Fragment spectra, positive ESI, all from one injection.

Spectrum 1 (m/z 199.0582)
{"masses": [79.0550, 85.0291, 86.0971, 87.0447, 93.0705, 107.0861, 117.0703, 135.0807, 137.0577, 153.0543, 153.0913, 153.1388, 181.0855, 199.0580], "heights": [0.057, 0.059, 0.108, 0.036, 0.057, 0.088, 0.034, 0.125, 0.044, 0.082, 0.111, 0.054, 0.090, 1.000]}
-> Low-mass fragments fit 87.0447 C4H7O2+, 85.0291 C4H5O2+. Retention 2.3 min.

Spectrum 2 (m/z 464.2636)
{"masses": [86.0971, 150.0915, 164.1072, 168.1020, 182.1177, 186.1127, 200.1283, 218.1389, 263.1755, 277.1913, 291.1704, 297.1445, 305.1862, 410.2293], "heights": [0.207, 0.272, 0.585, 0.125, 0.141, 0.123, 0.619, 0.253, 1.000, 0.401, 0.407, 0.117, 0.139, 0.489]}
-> Low-mass fragments fit 86.0971 C5H12N+. Commonly read as 86.0971 (leucine or isoleucine immonium), though other structures fit. Retention 2.4 min.

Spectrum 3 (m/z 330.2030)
{"masses": [86.0971, 116.0710, 129.1025, 142.1228, 152.1071, 183.1494, 187.1443, 199.1080, 211.1442, 215.1393, 217.1185, 229.1549, 312.1922, 330.2030], "heights": [0.601, 1.000, 0.082, 0.159, 0.076, 0.172, 0.269, 0.111, 0.162, 0.214, 0.920, 0.122, 0.099, 0.233], "ion": ["C5H12N+", "C5H10NO2+", "C6H13N2O+", "C8H16NO+", "C9H14NO+", "C10H19N2O+", "C9H19N2O2+", "C9H15N2O3+", "C11H19N2O2+", "C10H19N2O3+", "C9H17N2O4+", "C11H21N2O3+", "C15H26N3O4+", "C15H28N3O5+ (precursor)"]}
-> Tentatively Ile-Thr-Pro, CCC(C)C(N)C(=O)NC(C(=O)N1CCCC1C(=O)O)C(C)O or a related isomer (C15H27N3O5, [M+H]+). Class: Carboxylic acids and derivatives. Confidence 0.53. Retention 2.4 min.
Structure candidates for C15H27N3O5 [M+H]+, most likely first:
Ile-Thr-Pro, CCC(C)C(N)C(=O)NC(C(=O)N1CCCC1C(=O)O)C(C)O (0.25)
Leu-Thr-Pro, CC(C)CC(N)C(=O)NC(C(=O)N1CCCC1C(=O)O)C(C)O (0.13)
not listed (0.62)

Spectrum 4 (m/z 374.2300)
{"masses": [84.0814, 86.0971, 130.0501, 148.0606, 199.1807, 227.1756, 261.1446, 311.1617], "heights": [0.029, 1.000, 0.020, 0.079, 0.548, 0.204, 0.094, 0.033], "ion": ["", "C5H12N+", "", "C5H10NO4+", "C11H23N2O+", "C12H23N2O2+", "C11H21N2O5+", ""]}
-> Tentatively Ile-Ile-Glu, CCC(C)C(N)C(=O)NC(C(=O)NC(CCC(=O)O)C(=O)O)C(C)CC or a related isomer (C17H31N3O6, [M+H]+). Confidence 0.51. Retention 2.4 min.
Structure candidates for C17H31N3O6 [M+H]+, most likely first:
Ile-Ile-Glu, CCC(C)C(N)C(=O)NC(C(=O)NC(CCC(=O)O)C(=O)O)C(C)CC (0.16)
Leu-Leu-Glu, CC(C)CC(N)C(=O)NC(CC(C)C)C(=O)NC(CCC(=O)O)C(=O)O (0.10)
Ile-Leu-Glu, CCC(C)C(N)C(=O)NC(CC(C)C)C(=O)NC(CCC(=O)O)C(=O)O (0.07)
Leu-Ile-Glu, CCC(C)C(NC(=O)C(N)CC(C)C)C(=O)NC(CCC(=O)O)C(=O)O (0.05)
not listed (0.62)

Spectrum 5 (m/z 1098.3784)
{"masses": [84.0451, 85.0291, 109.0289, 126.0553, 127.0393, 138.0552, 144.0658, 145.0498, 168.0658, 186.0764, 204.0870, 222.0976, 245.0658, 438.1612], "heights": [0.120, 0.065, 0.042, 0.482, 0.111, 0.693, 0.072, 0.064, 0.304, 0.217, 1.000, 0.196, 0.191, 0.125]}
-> Low-mass fragments fit 144.0658 C6H10NO3+, 85.0291 C4H5O2+, 84.0451 C4H6NO+. Retention 2.4 min.

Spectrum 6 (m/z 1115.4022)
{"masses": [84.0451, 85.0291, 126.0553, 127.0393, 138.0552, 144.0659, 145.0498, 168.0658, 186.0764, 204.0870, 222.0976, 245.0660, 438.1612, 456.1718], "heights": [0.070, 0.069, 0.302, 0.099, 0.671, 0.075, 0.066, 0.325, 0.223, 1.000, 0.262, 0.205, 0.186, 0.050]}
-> Low-mass fragments fit 144.0659 C6H10NO3+, 85.0291 C4H5O2+, 84.0451 C4H6NO+. Retention 2.5 min.

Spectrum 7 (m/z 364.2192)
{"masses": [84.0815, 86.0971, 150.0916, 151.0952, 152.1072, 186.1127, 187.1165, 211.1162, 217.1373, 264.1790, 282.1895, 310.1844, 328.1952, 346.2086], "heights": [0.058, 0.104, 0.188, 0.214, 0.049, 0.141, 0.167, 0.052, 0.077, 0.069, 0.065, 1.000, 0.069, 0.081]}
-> Low-mass fragments fit 86.0971 C5H12N+, 84.0815 C5H10N+. Retention 2.5 min.

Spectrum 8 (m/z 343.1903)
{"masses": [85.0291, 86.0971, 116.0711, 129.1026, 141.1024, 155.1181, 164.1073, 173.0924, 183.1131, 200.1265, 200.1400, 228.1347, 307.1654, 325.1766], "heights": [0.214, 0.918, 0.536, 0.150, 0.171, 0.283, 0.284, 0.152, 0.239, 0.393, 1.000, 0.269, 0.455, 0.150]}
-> Low-mass fragments fit 116.0711 C5H10NO2+, 86.0971 C5H12N+, 85.0291 C4H5O2+. Commonly read as 86.0971 (leucine or isoleucine immonium), though other structures fit. Retention 2.5 min.

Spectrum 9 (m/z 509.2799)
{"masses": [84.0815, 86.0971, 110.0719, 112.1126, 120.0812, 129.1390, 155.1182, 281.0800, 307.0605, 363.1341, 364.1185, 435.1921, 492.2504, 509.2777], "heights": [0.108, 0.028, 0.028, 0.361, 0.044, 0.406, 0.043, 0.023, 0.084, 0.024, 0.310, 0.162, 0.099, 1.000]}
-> Low-mass fragments fit 129.1390 C7H17N2+, 120.0812 C8H10N+, 112.1126 C7H14N+, 86.0971 C5H12N+, 84.0815 C5H10N+. Commonly read as 84.0815 (lysine or pipecolate immonium), though other structures fit. Retention 2.5 min.

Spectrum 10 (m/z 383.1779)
{"masses": [84.0815, 86.0971, 110.0718, 129.1025, 138.0529, 154.0840, 171.0504, 196.0948, 240.1206, 251.1369, 286.1264, 293.1474, 347.1584, 383.1787], "heights": [0.049, 0.087, 0.045, 0.043, 0.240, 0.063, 0.059, 0.188, 0.110, 0.490, 0.183, 0.279, 0.250, 1.000], "ion": ["C5H10N+", "C5H12N+", "", "C6H13N2O+", "C5H9NNaO2+", "C6H13NNaO2+", "C4H11O7+", "C8H15NNaO3+", "C10H19NNaO4+", "C11H20N2NaO3+", "C11H21NNaO6+", "C13H22N2NaO4+", "", "C16H28N2NaO7+ (precursor)"]}
-> Ion C16H28N2NaO7+, likely [M+Na]+ of C16H28N2O7; structure open. Confidence 0.88. Retention 2.6 min.

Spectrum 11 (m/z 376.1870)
{"masses": [84.0815, 86.0972, 110.0719, 116.0711, 120.0813, 129.1027, 136.0760, 162.0764, 202.1442, 213.1237, 233.1293, 261.1238, 331.1630, 376.1884], "heights": [0.260, 0.490, 0.143, 0.363, 0.100, 0.181, 0.677, 0.116, 0.275, 1.000, 0.622, 0.438, 0.083, 0.609], "ion": ["C5H10N+", "C5H12N+", "C5H8N3+", "C5H10NO2+", "C8H10N+", "C6H13N2O+", "C8H10NO+", "C6H12NO4+", "C10H20NO3+", "C10H17N2O3+", "C13H17N2O2+", "C14H17N2O3+", "", "C19H26N3O5+ (precursor)"]}
-> Tentatively Tyr-Pro-Pro, NC(Cc1ccc(O)cc1)C(=O)N1CCCC1C(=O)N1CCCC1C(=O)O or a related isomer (C19H25N3O5, [M+H]+). Confidence 0.67. Retention 2.6 min.
Structure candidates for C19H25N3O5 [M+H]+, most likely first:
Tyr-Pro-Pro, NC(Cc1ccc(O)cc1)C(=O)N1CCCC1C(=O)N1CCCC1C(=O)O (0.67)
Pro-Tyr-Pro, O=C(NC(Cc1ccc(O)cc1)C(=O)N1CCCC1C(=O)O)C1CCCN1 (0.05)
NC(Cc1ccc(OC(=O)C2CCCN2)cc1)C(=O)OC(=O)C1CCCN1 (0.03)
not listed (0.25)

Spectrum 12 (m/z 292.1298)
{"masses": [115.0505, 130.0653, 132.0809, 146.0602, 159.0919, 187.0868, 188.0707, 196.1333, 205.0973, 246.1237, 256.1544, 274.1200, 274.1650, 292.1293], "heights": [0.100, 0.072, 0.101, 0.130, 0.061, 0.040, 1.000, 0.056, 0.473, 0.118, 0.058, 0.039, 0.112, 0.198], "ion": ["C4H7N2O2+", "C9H8N+", "C9H10N+", "C9H8NO+", "C10H11N2+", "", "C11H10NO2+", "C11H18NO2+", "C11H13N2O2+", "C13H16N3O2+", "", "", "", "C14H18N3O4+ (precursor)"]}
-> [M+H]+ of C14H17N3O4; probably NC(CO)C(=O)NC(Cc1c[nH]c2ccccc12)C(=O)O or a near isomer. Class: Carboxylic acids and derivatives. Confidence 0.72. Retention 2.6 min.
Structure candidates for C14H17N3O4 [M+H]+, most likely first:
NC(CO)C(=O)NC(Cc1c[nH]c2ccccc12)C(=O)O (0.72)
not listed (0.28)

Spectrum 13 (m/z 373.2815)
{"masses": [84.0814, 86.0971, 101.1078, 129.1025, 197.1650, 224.1758, 225.1598, 242.1865, 245.1861, 373.2811], "heights": [0.544, 0.167, 0.049, 1.000, 0.134, 0.036, 0.024, 0.101, 0.049, 0.269], "ion": ["C5H10N+", "C5H12N+", "C5H13N2+", "C6H13N2O+", "C11H21N2O+", "", "", "C12H24N3O2+", "C12H25N2O3+", "C18H37N4O4+ (precursor)"]}
-> Tentatively Leu-Lys-Leu, CC(C)CC(N)C(=O)NC(CCCCN)C(=O)NC(CC(C)C)C(=O)O or a related isomer (C18H36N4O4, [M+H]+). Class: Polypeptides. Confidence 0.52. Retention 2.6 min.

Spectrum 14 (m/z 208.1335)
{"masses": [84.0814, 84.9604, 86.0971, 105.0704, 125.9867, 129.1025, 134.0966, 143.9970, 148.1123, 162.0552, 172.1084, 178.1229, 190.0499, 208.1334], "heights": [0.040, 0.238, 0.283, 1.000, 0.040, 0.101, 0.041, 0.073, 0.040, 0.808, 0.038, 0.172, 0.056, 0.554], "ion": ["C5H10N+", "", "C5H12N+", "C8H9+", "", "", "C9H12N+", "", "C10H14N+", "", "", "C11H16NO+", "", "C12H18NO2+ (precursor)"]}
-> Best ion formula, uncertain: C12H18NO2+. Confidence 0.74. Retention 2.6 min.

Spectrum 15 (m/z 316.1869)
{"masses": [86.0970, 87.0558, 109.0288, 116.0710, 128.1072, 173.1286, 199.1806, 201.1234, 203.1391, 227.1754], "heights": [0.774, 0.054, 0.028, 1.000, 0.032, 0.625, 0.280, 0.103, 0.087, 0.111], "ion": ["C5H12N+", "C3H7N2O+", "", "C5H10NO2+", "", "C8H17N2O2+", "C11H23N2O+", "C9H17N2O3+", "C9H19N2O3+", "C12H23N2O2+"]}
-> Tentatively Ser-Leu-Pro, CC(C)CC(NC(=O)C(N)CO)C(=O)N1CCCC1C(=O)O or a related isomer (C14H25N3O5, [M+H]+). Class: Carboxylic acids and derivatives. Confidence 0.52. Retention 2.6 min.
Structure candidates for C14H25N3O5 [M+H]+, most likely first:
Ser-Ile-Pro, CCC(C)C(NC(=O)C(N)CO)C(=O)N1CCCC1C(=O)O (0.17)
Ser-Leu-Pro, CC(C)CC(NC(=O)C(N)CO)C(=O)N1CCCC1C(=O)O (0.05)
Ile-Ser-Pro, CCC(C)C(N)C(=O)NC(CO)C(=O)N1CCCC1C(=O)O (0.05)
not listed (0.73)

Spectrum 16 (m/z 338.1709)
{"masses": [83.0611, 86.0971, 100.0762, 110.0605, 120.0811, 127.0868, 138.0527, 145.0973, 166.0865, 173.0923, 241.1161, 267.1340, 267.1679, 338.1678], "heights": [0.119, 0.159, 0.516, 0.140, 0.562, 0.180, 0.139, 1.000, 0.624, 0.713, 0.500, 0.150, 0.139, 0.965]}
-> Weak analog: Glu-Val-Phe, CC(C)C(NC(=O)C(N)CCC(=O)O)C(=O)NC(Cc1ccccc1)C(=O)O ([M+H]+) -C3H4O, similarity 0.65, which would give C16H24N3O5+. Formula candidates: C16H24N3O5+ (score 0.81, explains 83%). Top candidate: [M+H]+ of C16H23N3O5. Assuming C16H24N3O5+: fragment formulas: 267.1340 C13H19N2O4+, 173.0923 C7H13N2O3+, 166.0865 C9H12NO2+, 145.0973 C6H13N2O2+, 127.0868 C6H11N2O+, 120.0811 C8H10N+, 110.0605 C6H8NO+, 100.0762 C5H10NO+, 86.0971 C5H12N+, 83.0611 C4H7N2+. Retention 2.7 min.

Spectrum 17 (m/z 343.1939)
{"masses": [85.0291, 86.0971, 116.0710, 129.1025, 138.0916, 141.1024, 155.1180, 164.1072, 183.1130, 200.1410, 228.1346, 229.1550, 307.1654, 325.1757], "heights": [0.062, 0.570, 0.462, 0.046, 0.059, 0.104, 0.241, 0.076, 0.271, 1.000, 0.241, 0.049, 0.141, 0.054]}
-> Low-mass fragments fit 116.0710 C5H10NO2+, 86.0971 C5H12N+, 85.0291 C4H5O2+. Commonly read as 86.0971 (leucine or isoleucine immonium), though other structures fit. Retention 2.7 min.

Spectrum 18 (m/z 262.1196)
{"masses": [85.0403, 130.0654, 132.0810, 146.0602, 159.0918, 170.0602, 187.0868, 188.0707, 199.0866, 205.0974, 216.1133, 244.1083, 244.1539, 262.1184], "heights": [0.115, 0.166, 0.301, 0.167, 0.088, 0.052, 0.089, 1.000, 0.040, 0.312, 0.262, 0.107, 0.045, 0.135], "ion": ["C3H5N2O+", "C9H8N+", "C9H10N+", "C9H8NO+", "C10H11N2+", "C11H8NO+", "C11H11N2O+", "C11H10NO2+", "", "C11H13N2O2+", "C12H14N3O+", "C13H14N3O2+", "", "C13H16N3O3+ (precursor)"]}
-> Tentatively Glycyl-tryptophan, NCC(=O)NC(Cc1c[nH]c2ccccc12)C(=O)O or a related isomer (C13H15N3O3, [M+H]+). Class: Carboxylic acids and derivatives. Confidence 0.68. Retention 2.7 min.
Structure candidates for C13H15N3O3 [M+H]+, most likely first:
Glycyl-tryptophan, NCC(=O)NC(Cc1c[nH]c2ccccc12)C(=O)O (0.68)
not listed (0.32)

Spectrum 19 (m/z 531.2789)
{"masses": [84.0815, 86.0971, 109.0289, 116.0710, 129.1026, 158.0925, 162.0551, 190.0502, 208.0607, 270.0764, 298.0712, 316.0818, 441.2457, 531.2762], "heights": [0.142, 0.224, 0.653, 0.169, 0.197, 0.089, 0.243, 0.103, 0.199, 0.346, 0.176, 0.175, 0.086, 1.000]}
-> Low-mass fragments fit 158.0925 C6H12N3O2+, 116.0710 C5H10NO2+, 109.0289 C6H5O2+, 86.0971 C5H12N+, 84.0815 C5H10N+. Commonly read as 86.0971 (leucine or isoleucine immonium), 84.0815 (lysine or pipecolate immonium), though other structures fit. Retention 2.7 min.

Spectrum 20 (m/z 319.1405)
{"masses": [87.0559, 114.0918, 130.0654, 146.0602, 159.0919, 160.0970, 188.0708, 205.0974, 243.0767, 260.1019, 273.1809, 284.1031, 285.0872, 302.1137], "heights": [0.104, 0.136, 0.406, 0.190, 0.121, 0.106, 1.000, 0.161, 0.245, 0.136, 0.088, 0.143, 0.394, 0.336], "ion": ["C3H7N2O+", "C6H12NO+", "C9H8N+", "C9H8NO+", "C10H11N2+", "C7H14NO3+", "C11H10NO2+", "C11H13N2O2+", "C13H11N2O3+", "", "", "C15H14N3O3+", "", "C15H16N3O4+"]}
-> [M+H]+ of C15H18N4O4; probably Asn-Trp, NC(=O)CC(N)C(=O)NC(Cc1c[nH]c2ccccc12)C(=O)O or a near isomer. Class: Carboxylic acids and derivatives. Confidence 0.72. Retention 2.7 min.
Structure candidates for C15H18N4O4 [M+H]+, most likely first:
Asn-Trp, NC(=O)CC(N)C(=O)NC(Cc1c[nH]c2ccccc12)C(=O)O (0.72)
not listed (0.28)

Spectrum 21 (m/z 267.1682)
{"masses": [84.0815, 86.0972, 96.0450, 96.0812, 116.0712, 120.0812, 124.0760, 129.1027, 152.0709, 154.0841, 166.0866, 221.1288, 221.1660, 267.1696], "heights": [0.060, 0.075, 0.072, 0.020, 0.042, 0.063, 0.048, 0.050, 0.029, 0.277, 0.022, 0.278, 0.025, 1.000], "ion": ["C5H10N+", "C5H12N+", "C5H6NO+", "C6H10N+", "C5H10NO2+", "C8H10N+", "C7H10NO+", "C6H13N2O+", "", "C6H13NNaO2+", "C9H12NO2+", "", "", "C12H24N2NaO3+ (precursor)"]}
-> Best ion formula, uncertain: C12H24N2NaO3+. This ion alone may not settle the call. Confidence 0.61. Retention 2.7 min.

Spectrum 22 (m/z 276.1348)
{"masses": [99.0558, 130.0653, 132.0810, 144.0809, 146.0602, 159.0918, 187.0870, 188.0708, 205.0974, 230.1287, 258.1242, 276.1346], "heights": [0.075, 0.044, 0.049, 0.022, 0.132, 0.044, 0.042, 1.000, 0.522, 0.049, 0.025, 0.128], "ion": ["C4H7N2O+", "C9H8N+", "C9H10N+", "", "C9H8NO+", "C10H11N2+", "C11H11N2O+", "C11H10NO2+", "C11H13N2O2+", "C13H16N3O+", "", "C14H18N3O3+ (precursor)"]}
-> [M+H]+ of C14H17N3O3; probably Alanyl-tryptophan, CC(N)C(=O)NC(Cc1c[nH]c2ccccc12)C(=O)O or a near isomer. Class: Carboxylic acids and derivatives. Confidence 0.74. Retention 2.7 min.
Structure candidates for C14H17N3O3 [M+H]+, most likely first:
Alanyl-tryptophan, CC(N)C(=O)NC(Cc1c[nH]c2ccccc12)C(=O)O (0.74)
not listed (0.26)

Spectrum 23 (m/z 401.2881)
{"masses": [86.0958, 112.0874, 140.0821, 157.1086, 183.1494, 217.1185, 225.1713, 242.1976, 270.1927, 271.1768, 288.2033, 303.1374, 384.2611, 401.2876], "heights": [0.159, 0.112, 0.058, 0.124, 0.111, 0.062, 0.283, 0.058, 0.060, 0.102, 0.200, 0.061, 0.106, 1.000], "ion": ["C5H12N+", "C5H10N3+", "C6H10N3O+", "C6H13N4O+", "C10H19N2O+", "C9H17N2O4+", "C11H21N4O+", "C11H24N5O+", "C12H24N5O2+", "C12H23N4O3+", "C12H26N5O3+", "", "C18H34N5O4+", "C18H37N6O4+ (precursor)"]}
-> [M+H]+ of C18H36N6O4; probably isoleucylleucylarginine, CCC(C)C(N)C(=O)NC(CC(C)C)C(=O)NC(CCCN=C(N)N)C(=O)O or a near isomer. Class: Polypeptides. Confidence 0.81. Retention 2.7 min.

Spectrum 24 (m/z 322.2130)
{"masses": [84.0814, 86.0971, 112.0373, 138.0527, 151.1231, 225.1211, 234.1964, 235.1805, 236.2123, 276.2074, 278.2228, 280.2020, 304.2020, 322.2124], "heights": [0.016, 0.044, 0.013, 0.133, 0.125, 0.310, 0.025, 0.056, 0.013, 0.030, 0.152, 0.092, 0.016, 1.000], "ion": ["C5H10N+", "C5H12N+", "", "", "C9H15N2+", "", "C14H24N3+", "C14H23N2O+", "C14H26N3+", "C16H26N3O+", "C16H28N3O+", "C15H26N3O2+", "C17H26N3O2+", "C17H28N3O3+ (precursor)"]}
-> Best ion formula, uncertain: C17H28N3O3+. This scan alone may not settle the call. Confidence 0.76. Retention 2.7 min.
Structure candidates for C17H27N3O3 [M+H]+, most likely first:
CC(=O)NC(CCCCNCCCCc1cccnc1)C(=O)O (in silico) (0.12)
not listed (0.88)

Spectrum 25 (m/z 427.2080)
{"masses": [86.0971, 96.0450, 108.0449, 110.0718, 136.0760, 164.1072, 214.0864, 250.1075, 267.1343, 327.1704, 343.1657, 373.1763, 391.1873, 409.1991], "heights": [0.229, 0.111, 0.169, 0.112, 0.310, 0.106, 0.194, 0.216, 0.150, 0.123, 0.306, 1.000, 0.192, 0.107], "ion": ["C5H12N+", "C5H6NO+", "C6H6NO+", "", "C8H10NO+", "C10H14NO+", "C13H12NO2+", "C13H16NO4+", "C13H19N2O4+", "C19H23N2O3+", "C19H23N2O4+", "C20H25N2O5+", "C20H27N2O6+", "C20H29N2O7+"]}
-> Best ion formula, uncertain: C20H31N2O8+. Confidence 0.50. Retention 2.7 min.

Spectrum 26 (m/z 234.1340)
{"masses": [85.0654, 87.0447, 88.0399, 103.0758, 104.0711, 116.0346, 124.0759, 130.0501, 142.0864, 184.0970, 198.1126, 202.1075, 216.1232, 234.1333], "heights": [0.042, 0.036, 0.071, 0.037, 1.000, 0.040, 0.057, 0.063, 0.033, 0.086, 0.047, 0.110, 0.145, 0.142], "ion": ["C5H9O+", "", "C3H6NO2+", "", "C4H10NO2+", "", "C7H10NO+", "C5H8NO3+", "", "C9H14NO3+", "C10H16NO3+", "C9H16NO4+", "C10H18NO4+", "C10H20NO5+ (precursor)"]}
-> Tentatively Methyl pantothenate, COC(=O)CCNC(=O)C(O)C(C)(C)CO (C10H19NO5, [M+H]+). Class: Carboxylic acids and derivatives. Confidence 0.64. Retention 2.7 min.
Structure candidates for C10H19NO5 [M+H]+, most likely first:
Methyl pantothenate, COC(=O)CCNC(=O)C(O)C(C)(C)CO (0.64)
not listed (0.36)

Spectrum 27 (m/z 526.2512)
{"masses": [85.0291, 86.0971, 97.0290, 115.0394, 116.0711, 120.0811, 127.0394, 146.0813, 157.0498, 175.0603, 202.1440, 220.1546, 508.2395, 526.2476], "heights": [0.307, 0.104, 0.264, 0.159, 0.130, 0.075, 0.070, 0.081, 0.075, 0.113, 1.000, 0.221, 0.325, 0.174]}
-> Mass differences fit C12H20O10 to 202.1440. Low-mass fragments fit 146.0813 C6H12NO3+, 120.0811 C8H10N+, 116.0711 C5H10NO2+, 115.0394 C5H7O3+, 97.0290 C5H5O2+, 86.0971 C5H12N+, 85.0291 C4H5O2+. Retention 2.8 min.

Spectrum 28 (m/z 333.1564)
{"masses": [83.0610, 84.0450, 86.0971, 101.0714, 130.0654, 132.0810, 187.1441, 188.0708, 188.1478, 205.0974, 269.1396, 270.1238, 315.1452, 316.1294], "heights": [0.385, 0.184, 0.130, 0.098, 0.413, 0.149, 0.107, 0.596, 0.160, 0.215, 0.126, 0.348, 1.000, 0.365], "ion": ["C4H7N2+", "C4H6NO+", "C5H12N+", "C4H9N2O+", "C9H8N+", "C9H10N+", "", "C11H10NO2+", "", "C11H13N2O2+", "C15H17N4O+", "C15H16N3O2+", "C16H19N4O3+", "C16H18N3O4+"]}
-> Tentatively Glutaminyl-tryptophan, NC(=O)CCC(N)C(=O)NC(Cc1c[nH]c2ccccc12)C(=O)O or a related isomer (C16H20N4O4, [M+H]+). Class: Carboxylic acids and derivatives. Confidence 0.64. Retention 2.8 min.
Structure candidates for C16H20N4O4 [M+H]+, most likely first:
Glutaminyl-tryptophan, NC(=O)CCC(N)C(=O)NC(Cc1c[nH]c2ccccc12)C(=O)O (0.64)
NC(=O)C(N)CCC(=O)NC(Cc1c[nH]c2ccccc12)C(=O)O (0.04)
not listed (0.32)

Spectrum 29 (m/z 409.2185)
{"masses": [86.0971, 99.0446, 117.0550, 129.1025, 132.1022, 146.0813, 187.1443, 214.1075, 215.1393, 232.1181, 233.1497, 250.1287, 391.2075, 409.2181], "heights": [0.109, 0.163, 0.295, 0.127, 0.129, 0.310, 0.146, 0.077, 0.093, 0.133, 0.551, 0.778, 0.144, 1.000], "ion": ["C5H12N+", "C5H7O2+", "C5H9O3+", "C6H13N2O+", "C6H14NO2+", "C6H12NO3+", "C9H19N2O2+", "C10H16NO4+", "C10H19N2O3+", "C10H18NO5+", "C10H21N2O4+", "C10H20NO6+", "C17H31N2O8+", "C17H33N2O9+ (precursor)"]}
-> Ion C17H33N2O9+, likely [M+H]+ of C17H32N2O9; structure open. Confidence 0.87. Retention 2.8 min.

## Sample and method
Sample origin: Mus musculus
Instrument: Q Exactive
Study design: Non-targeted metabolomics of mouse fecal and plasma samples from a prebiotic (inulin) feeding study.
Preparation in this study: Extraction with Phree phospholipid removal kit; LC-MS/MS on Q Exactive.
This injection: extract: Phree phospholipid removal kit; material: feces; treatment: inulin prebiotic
Project: Plasma and Fecal Samples
